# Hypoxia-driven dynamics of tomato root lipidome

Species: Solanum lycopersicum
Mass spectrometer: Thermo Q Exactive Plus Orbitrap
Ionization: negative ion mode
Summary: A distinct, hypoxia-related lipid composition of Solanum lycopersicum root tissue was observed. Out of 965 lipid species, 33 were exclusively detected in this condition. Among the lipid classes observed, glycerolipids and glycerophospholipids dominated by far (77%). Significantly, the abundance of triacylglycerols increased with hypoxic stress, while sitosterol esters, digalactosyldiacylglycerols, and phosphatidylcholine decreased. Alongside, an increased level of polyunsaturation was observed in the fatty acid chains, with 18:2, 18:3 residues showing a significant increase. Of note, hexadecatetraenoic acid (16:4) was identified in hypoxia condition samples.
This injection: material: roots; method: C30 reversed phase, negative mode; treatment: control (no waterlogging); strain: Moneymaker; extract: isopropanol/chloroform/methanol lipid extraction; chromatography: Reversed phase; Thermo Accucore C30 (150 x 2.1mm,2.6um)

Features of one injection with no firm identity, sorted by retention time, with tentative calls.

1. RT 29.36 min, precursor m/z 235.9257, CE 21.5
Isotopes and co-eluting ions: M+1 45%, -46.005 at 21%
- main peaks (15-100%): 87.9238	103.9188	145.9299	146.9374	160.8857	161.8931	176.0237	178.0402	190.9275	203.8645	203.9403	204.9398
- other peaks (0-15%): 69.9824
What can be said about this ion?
Reads as inorganic or metal-containing ion.

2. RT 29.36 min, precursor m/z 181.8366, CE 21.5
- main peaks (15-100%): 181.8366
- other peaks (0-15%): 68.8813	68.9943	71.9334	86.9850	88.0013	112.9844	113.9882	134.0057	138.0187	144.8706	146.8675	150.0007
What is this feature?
Reads as inorganic or metal-containing ion.

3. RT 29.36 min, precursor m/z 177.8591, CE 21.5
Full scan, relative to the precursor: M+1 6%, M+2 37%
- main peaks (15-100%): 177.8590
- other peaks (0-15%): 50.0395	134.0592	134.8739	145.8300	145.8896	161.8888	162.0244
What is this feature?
Reads as inorganic or metal-containing ion.

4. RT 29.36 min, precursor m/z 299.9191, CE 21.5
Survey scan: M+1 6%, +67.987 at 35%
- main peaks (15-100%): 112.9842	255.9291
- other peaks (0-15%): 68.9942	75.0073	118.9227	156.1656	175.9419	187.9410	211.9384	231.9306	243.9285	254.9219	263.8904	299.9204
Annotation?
Reads as inorganic or metal-containing ion.

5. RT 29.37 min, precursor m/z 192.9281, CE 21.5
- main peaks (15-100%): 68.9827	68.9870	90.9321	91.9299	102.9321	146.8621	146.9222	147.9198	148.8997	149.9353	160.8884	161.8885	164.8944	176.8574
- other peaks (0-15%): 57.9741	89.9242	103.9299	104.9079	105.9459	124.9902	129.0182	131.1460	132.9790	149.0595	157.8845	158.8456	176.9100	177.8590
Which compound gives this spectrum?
Reads as inorganic or metal-containing ion. The spectrum may be mixed.

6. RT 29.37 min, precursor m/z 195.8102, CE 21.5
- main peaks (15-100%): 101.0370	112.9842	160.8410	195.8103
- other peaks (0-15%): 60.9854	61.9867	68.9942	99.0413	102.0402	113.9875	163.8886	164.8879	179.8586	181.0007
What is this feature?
Reads as inorganic or metal-containing ion.

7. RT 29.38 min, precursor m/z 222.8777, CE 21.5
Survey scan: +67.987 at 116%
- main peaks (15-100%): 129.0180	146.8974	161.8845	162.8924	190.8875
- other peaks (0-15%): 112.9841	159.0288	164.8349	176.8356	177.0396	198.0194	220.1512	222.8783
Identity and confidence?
Reads as inorganic or metal-containing ion.

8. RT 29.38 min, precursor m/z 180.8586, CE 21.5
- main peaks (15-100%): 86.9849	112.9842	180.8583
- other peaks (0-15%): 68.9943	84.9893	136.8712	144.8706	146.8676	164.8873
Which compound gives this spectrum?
Reads as inorganic or metal-containing ion. The spectrum may be mixed.

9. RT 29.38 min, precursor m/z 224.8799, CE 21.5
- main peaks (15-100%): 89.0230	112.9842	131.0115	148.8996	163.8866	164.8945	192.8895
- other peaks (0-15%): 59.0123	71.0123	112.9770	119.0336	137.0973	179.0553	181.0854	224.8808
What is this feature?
Reads as inorganic or metal-containing ion. The spectrum may be mixed.

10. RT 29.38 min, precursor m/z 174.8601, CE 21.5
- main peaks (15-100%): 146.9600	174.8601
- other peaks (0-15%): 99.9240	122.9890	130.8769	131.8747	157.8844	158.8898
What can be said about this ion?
Reads as inorganic or metal-containing ion.

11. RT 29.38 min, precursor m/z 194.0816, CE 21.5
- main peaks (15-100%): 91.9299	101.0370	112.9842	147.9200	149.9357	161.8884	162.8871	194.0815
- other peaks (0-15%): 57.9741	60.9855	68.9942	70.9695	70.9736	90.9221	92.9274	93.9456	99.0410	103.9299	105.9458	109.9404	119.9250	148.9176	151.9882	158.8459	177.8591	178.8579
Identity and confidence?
Reads as inorganic or metal-containing ion. A better scan would help confirm this. The spectrum may be mixed.

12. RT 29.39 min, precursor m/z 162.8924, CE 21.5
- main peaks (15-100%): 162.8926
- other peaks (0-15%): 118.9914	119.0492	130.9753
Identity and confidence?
Reads as inorganic or metal-containing ion. A better scan would help confirm this. The spectrum may be mixed.

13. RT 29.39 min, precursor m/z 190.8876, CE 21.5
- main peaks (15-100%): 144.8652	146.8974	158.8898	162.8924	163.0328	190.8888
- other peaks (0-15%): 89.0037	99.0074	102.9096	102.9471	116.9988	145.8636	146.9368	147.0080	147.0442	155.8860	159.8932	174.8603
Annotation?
Reads as inorganic or metal-containing ion. The spectrum may be mixed.

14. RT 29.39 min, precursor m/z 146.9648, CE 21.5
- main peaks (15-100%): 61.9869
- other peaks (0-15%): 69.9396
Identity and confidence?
Reads as inorganic or metal-containing ion. A better scan would help confirm this.

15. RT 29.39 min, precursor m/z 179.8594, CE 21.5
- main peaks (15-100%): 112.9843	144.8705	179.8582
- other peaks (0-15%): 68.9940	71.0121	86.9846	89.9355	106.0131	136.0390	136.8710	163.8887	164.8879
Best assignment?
Reads as inorganic or metal-containing ion. The spectrum may be mixed.
